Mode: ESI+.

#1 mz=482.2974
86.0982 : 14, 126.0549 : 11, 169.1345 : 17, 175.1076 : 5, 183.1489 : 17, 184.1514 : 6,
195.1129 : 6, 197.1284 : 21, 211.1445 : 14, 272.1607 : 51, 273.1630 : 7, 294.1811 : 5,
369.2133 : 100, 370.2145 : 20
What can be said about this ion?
Tentative composition C23H40N5O6+. The call may need more than this one scan. Confidence 0.61. Elutes at 3.6 min.
Peaks: m/z 126.0549 C6H8NO2+ | m/z 169.1345 C9H17N2O+ | m/z 175.1076 C7H15N2O3+ | m/z 183.1489 C10H19N2O+ | m/z 195.1129 C10H15N2O2+ | m/z 197.1284 C10H17N2O2+ | m/z 211.1445 C11H19N2O2+ | m/z 272.1607 C12H22N3O4+ | m/z 294.1811 C15H24N3O3+ | m/z 369.2133 C17H29N4O5+

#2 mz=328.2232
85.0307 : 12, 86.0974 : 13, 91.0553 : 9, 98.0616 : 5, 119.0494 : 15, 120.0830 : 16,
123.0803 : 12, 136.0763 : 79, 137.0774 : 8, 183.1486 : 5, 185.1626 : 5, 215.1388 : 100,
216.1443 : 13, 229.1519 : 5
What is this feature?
[M+H]+ of C16H29N3O4; a weak lead is Ile-Pro-Val, CCC(C)C(N)C(=O)N1CCCC1C(=O)NC(C(=O)O)C(C)C or something close to it. A better scan would help confirm this. Confidence 0.52. Elutes at 3.7 min.
Ranked candidates for C16H29N3O4 [M+H]+: Leu-Pro-Val, CC(C)CC(N)C(=O)N1CCCC1C(=O)NC(C(=O)O)C(C)C (0.25) | Ile-Pro-Val, CCC(C)C(N)C(=O)N1CCCC1C(=O)NC(C(=O)O)C(C)C (0.20) | not listed (0.55)
Peaks: m/z 86.0974 C5H12N+ | m/z 91.0553 C7H7+ | m/z 119.0494 C8H7O+ | m/z 123.0803 C8H11O+ | m/z 136.0763 C8H10NO+ | m/z 183.1486 C10H19N2O+ | m/z 215.1388 C10H19N2O3+

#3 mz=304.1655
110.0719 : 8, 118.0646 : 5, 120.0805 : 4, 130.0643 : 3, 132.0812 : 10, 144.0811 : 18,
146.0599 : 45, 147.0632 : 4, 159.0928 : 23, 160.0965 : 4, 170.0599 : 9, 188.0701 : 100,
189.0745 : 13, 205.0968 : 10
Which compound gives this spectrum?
[M+H]+ of C16H21N3O3; a weak lead is Val-trp, CC(C)C(N)C(=O)NC(Cc1c[nH]c2ccccc12)C(=O)O or something close to it. Likely class: Carboxylic acids and derivatives. Confidence 0.62. Elutes at 3.7 min.
Ranked candidates for C16H21N3O3 [M+H]+: Val-trp, CC(C)C(N)C(=O)NC(Cc1c[nH]c2ccccc12)C(=O)O (0.62) | 2-(2-aminopentanoylamino)-3-(1H-indol-3-yl)propanoic acid, CCCC(N)C(=O)NC(Cc1c[nH]c2ccccc12)C(=O)O (0.07) | tryptophylvaline, CC(C)C(NC(=O)C(N)Cc1c[nH]c2ccccc12)C(=O)O (0.04) | not listed (0.27)
Peaks: m/z 110.0719 C5H8N3+ | m/z 118.0646 C8H8N+ | m/z 120.0805 C8H10N+ | m/z 132.0812 C9H10N+ | m/z 144.0811 C10H10N+ | m/z 146.0599 C9H8NO+ | m/z 159.0928 C10H11N2+ | m/z 170.0599 C11H8NO+ | m/z 188.0701 C11H10NO2+ | m/z 205.0968 C11H13N2O2+ loss of C5H9NO

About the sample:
Species: Kyphosus hawaiiensis
Mass spectrometer: maXis
Preparation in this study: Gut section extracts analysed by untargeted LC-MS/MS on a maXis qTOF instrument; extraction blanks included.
Setting: farmed
Material: gut (foregut or midgut)
Treatment: Sargassum diet
Dataset: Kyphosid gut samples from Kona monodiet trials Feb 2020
Keywords: fish, seaweed, digestion, metabolomics
